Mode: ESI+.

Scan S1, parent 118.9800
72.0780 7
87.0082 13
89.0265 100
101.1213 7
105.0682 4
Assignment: Likely inorganic or metal-containing ion. This scan alone may not settle the call. It comes off at 8.6 min.

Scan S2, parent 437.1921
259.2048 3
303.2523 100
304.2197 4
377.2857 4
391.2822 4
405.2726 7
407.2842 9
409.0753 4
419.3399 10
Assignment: Tentative composition C24H30NaO6+. Another ion of the same compound would help confirm this. Some main peaks are unassigned, so the spectrum may be mixed. It comes off at 11.5 min.

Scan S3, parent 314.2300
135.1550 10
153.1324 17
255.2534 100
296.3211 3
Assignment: Tentative composition C17H32NO4+. This scan alone may not settle the call. Some main peaks are unassigned, so the spectrum may be mixed. It comes off at 10.8 min.

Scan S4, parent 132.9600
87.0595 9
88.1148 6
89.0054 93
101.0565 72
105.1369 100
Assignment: Likely inorganic or metal-containing ion. This scan alone may not settle the call. It comes off at 10.8 min.

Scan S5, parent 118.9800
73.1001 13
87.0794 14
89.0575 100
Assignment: Likely inorganic or metal-containing ion. This scan alone may not settle the call. It comes off at 11.0 min.

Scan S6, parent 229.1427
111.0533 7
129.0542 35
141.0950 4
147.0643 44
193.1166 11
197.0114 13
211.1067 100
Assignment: Ion formula C12H21O4+; adduct and structure open. This scan alone may not settle the call. Some main peaks are unassigned, so the spectrum may be mixed. It comes off at 9.1 min.

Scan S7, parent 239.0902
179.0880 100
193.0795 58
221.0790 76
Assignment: Tentative composition C12H15O5+. This scan alone may not settle the call. Some main peaks are unassigned, so the spectrum may be mixed. It comes off at 10.1 min.

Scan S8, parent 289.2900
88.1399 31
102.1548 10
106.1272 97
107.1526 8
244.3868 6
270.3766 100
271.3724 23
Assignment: Tentative composition C17H38NO2+. What was isolated is the M+1 isotope of that ion. It comes off at 11.0 min.

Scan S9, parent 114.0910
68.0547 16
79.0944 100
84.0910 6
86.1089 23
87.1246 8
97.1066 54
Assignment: Tentative composition C6H12NO+. This scan alone may not settle the call. Some main peaks are unassigned, so the spectrum may be mixed. It comes off at 9.5 min.

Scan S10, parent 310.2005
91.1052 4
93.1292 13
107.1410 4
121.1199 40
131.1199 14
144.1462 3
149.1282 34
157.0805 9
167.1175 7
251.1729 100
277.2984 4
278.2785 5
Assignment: Tentative composition C15H29NNaO4+. Another ion of the same compound would help confirm this. Some main peaks are unassigned, so the spectrum may be mixed. It comes off at 10.2 min.

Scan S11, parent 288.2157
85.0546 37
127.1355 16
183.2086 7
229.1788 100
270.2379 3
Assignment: Tentative composition C15H30NO4+. This scan alone may not settle the call. It comes off at 10.4 min.
Fragment ions: 229.1788 = C13H25O3+ (C2H5NO lost)

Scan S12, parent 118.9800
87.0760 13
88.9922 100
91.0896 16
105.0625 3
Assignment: Likely inorganic or metal-containing ion. This scan alone may not settle the call. It comes off at 11.5 min.

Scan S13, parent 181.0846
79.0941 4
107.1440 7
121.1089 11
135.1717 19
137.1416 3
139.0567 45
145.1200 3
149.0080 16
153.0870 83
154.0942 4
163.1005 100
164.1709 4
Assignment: Tentative composition C10H13O3+. This scan alone may not settle the call. Some main peaks are unassigned, so the spectrum may be mixed. It comes off at 11.1 min.

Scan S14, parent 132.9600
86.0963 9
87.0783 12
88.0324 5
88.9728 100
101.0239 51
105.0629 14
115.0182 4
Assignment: Likely inorganic or metal-containing ion. This scan alone may not settle the call. It comes off at 9.2 min.

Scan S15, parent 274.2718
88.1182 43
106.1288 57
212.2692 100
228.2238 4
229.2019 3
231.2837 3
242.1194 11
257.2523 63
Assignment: Tentative composition C16H36NO2+. This scan alone may not settle the call. Some main peaks are unassigned, so the spectrum may be mixed. It comes off at 11.0 min.

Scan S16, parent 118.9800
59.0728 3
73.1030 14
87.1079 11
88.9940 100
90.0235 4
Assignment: Likely inorganic or metal-containing ion. This scan alone may not settle the call. It comes off at 9.7 min.

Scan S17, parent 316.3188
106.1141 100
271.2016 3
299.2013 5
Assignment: Tentative composition C19H42NO2+. This scan alone may not settle the call. Some main peaks are unassigned, so the spectrum may be mixed. It comes off at 11.1 min.

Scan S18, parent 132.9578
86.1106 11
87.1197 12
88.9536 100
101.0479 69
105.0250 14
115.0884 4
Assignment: Likely inorganic or metal-containing ion. This scan alone may not settle the call. It comes off at 9.3 min.

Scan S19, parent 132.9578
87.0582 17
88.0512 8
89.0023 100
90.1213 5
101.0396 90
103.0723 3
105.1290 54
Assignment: Likely inorganic or metal-containing ion. This scan alone may not settle the call. It comes off at 10.0 min.

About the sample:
Sample origin: Homo sapiens
Mass spectrometer: LTQ Orbitrap Velos (Thermo Scientific)
Sample: material: maternal plasma
Project: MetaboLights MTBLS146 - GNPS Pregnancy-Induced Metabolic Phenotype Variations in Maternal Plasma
Tags: Homo sapiens
Accession: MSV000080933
